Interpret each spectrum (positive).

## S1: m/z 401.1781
70.029 (81, C3H4NO+), 70.065 (172, C4H8N+), 71.049 (25, C4H7O+), 95.061 (55, C5H7N2+), 112.087 (58, C5H10N3+), 153.066 (29, C7H9N2O2+), 175.119 (51, C6H15N4O2+), 226.082 (70, C9H12N3O4+), 278.114 (35, C13H16N3O4+), 401.178 (999, C15H25N6O7+ precursor)
Annotation: C15H25N6O7+; most likely C15H24N6O7 as [M+H]+. No structure assigned. Confidence 0.70. RT 542 s. CE 30.
Chance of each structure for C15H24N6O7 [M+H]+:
NC(N)=NCCCC(NC(=O)C(CC(=O)O)NC(=O)C1CCC(=O)N1)C(=O)O: 16%
other: 84%

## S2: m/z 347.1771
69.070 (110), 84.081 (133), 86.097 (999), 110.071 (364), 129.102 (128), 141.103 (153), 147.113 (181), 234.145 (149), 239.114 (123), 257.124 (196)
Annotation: Fragments with one fitting formula: 147.113 C6H15N2O2+, 141.103 C7H13N2O+, 129.102 C6H13N2O+, 110.071 C5H8N3+, 86.097 C5H12N+, 69.070 C5H9+. RT 556 s. CE 30.

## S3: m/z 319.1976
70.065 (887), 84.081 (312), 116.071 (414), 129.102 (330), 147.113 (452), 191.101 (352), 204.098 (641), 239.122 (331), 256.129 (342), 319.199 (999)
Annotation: Fragments with one fitting formula: 147.113 C6H15N2O2+, 129.102 C6H13N2O+, 116.071 C5H10NO2+, 84.081 C5H10N+, 70.065 C4H8N+. Tentative formulas, best first: C13H27N4O5+ (73% of fragment height). The spectrum may be mixed. RT 589 s. CE 30.

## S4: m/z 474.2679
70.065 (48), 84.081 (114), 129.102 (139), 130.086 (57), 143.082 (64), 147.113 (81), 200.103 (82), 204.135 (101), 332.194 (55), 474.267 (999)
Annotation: Fragments with one fitting formula: 147.113 C6H15N2O2+, 143.082 C6H11N2O2+, 130.086 C6H12NO2+, 129.102 C6H13N2O+, 84.081 C5H10N+, 70.065 C4H8N+. RT 590 s. CE 30.

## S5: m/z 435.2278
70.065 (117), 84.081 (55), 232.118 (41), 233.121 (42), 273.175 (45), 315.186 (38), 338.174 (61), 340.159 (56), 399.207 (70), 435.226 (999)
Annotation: The ion is C17H32N5O8+. The selected precursor is its M+1 isotope peak. RT 595 s. CE 30.

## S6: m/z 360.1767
70.065 (219, C4H8N+), 84.081 (999, C5H10N+), 112.087 (87, C5H10N3+), 116.071 (155, C5H10NO2+), 130.086 (636, C6H12NO2+), 158.093 (186, C6H12N3O2+), 175.119 (347), 231.098 (109, C9H15N2O5+), 286.148 (86), 343.173 (89)
Annotation: Ion formula probably C15H26N3O7+. This ion alone may not settle the call. Confidence 0.68. The spectrum may be mixed. RT 608 s. CE 30.

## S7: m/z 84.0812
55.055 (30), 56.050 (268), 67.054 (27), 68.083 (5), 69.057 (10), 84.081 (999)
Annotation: Losses from the precursor: NH3 to 67.054, C2H4 to 56.050. Fragments with one fitting formula: 67.054 C5H7+, 56.050 C3H6N+, 55.055 C4H7+. RT 611 s. CE 30.

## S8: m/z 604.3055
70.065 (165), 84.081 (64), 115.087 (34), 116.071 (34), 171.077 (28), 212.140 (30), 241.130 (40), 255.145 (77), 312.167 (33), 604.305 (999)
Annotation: Fragments with one fitting formula: 171.077 C7H11N2O3+, 116.071 C5H10NO2+, 115.087 C5H11N2O+, 70.065 C4H8N+. RT 616 s. CE 30.

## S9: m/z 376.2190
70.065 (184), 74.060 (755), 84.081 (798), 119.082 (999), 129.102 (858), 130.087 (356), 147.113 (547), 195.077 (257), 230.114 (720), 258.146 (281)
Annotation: Tentative formulas, best first: C15H30N5O6+ (89% of fragment height). Top candidate: [M+H]+ of C15H29N5O6. Under C15H30N5O6+: main product ions: 258.146 C11H20N3O4+, 230.114 C9H16N3O4+, 195.077 C9H11N2O3+, 147.113 C6H15N2O2+, 130.087 C6H12NO2+, 129.102 C6H13N2O+, 119.082 C4H11N2O2+, 84.081 C5H10N+, 74.060 C3H8NO+, 70.065 C4H8N+. RT 617 s. CE 30.

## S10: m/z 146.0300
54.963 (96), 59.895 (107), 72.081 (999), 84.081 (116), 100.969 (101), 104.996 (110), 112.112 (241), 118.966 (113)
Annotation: Unknown. RT 625 s. CE 30.

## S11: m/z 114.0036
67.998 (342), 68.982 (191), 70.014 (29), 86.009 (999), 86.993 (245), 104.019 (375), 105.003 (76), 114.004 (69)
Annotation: Likely magnesium adduct ion: MgC2H4NO3+. Confidence 0.91. RT 626 s. CE 30.

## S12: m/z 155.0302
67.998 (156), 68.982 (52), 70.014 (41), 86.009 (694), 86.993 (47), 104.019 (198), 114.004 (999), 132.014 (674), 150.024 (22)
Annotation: Likely magnesium adduct ion: MgC4H7N2O3+. Confidence 0.65. RT 630 s. CE 30.

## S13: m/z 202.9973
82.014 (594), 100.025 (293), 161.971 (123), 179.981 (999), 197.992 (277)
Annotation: Likely magnesium adduct ion: MgC4H7N2O4S+. Confidence 0.50. RT 630 s. CE 30.

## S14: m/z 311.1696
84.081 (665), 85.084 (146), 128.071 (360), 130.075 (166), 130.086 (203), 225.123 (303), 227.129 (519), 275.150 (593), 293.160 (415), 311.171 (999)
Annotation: Losses from the precursor: H2O to 293.160, 2 H2O to 275.150. Fragments with one fitting formula: 130.086 C6H12NO2+, 128.071 C6H10NO2+, 84.081 C5H10N+. RT 633 s. CE 30.

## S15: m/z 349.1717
60.045 (92, C2H6NO+), 84.081 (355, C5H10N+), 129.102 (315, C6H13N2O+), 130.086 (175, C6H12NO2+), 147.113 (358, C6H15N2O2+), 226.118 (72), 244.130 (86, C10H18N3O4+), 262.140 (204, C10H20N3O5+), 331.161 (154, C13H23N4O6+), 349.172 (999, C13H25N4O7+ precursor)
Annotation: [M+H]+ of C13H24N4O7; a weak lead is aspartylseryllysine, NCCCCC(NC(=O)C(CO)NC(=O)C(N)CC(=O)O)C(=O)O or something close to it. Likely class: Polypeptides. Confidence 0.51. RT 639 s. CE 30.
Chance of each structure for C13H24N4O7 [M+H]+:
Ser-Asp-Lys, NCCCCC(NC(=O)C(CC(=O)O)NC(=O)C(N)CO)C(=O)O: 30%
aspartylseryllysine, NCCCCC(NC(=O)C(CO)NC(=O)C(N)CC(=O)O)C(=O)O: 5%
other: 65%

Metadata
Mass spectrometer: Thermo Q Exactive HF hybrid Orbitrap
Run type: pooled QC
Sample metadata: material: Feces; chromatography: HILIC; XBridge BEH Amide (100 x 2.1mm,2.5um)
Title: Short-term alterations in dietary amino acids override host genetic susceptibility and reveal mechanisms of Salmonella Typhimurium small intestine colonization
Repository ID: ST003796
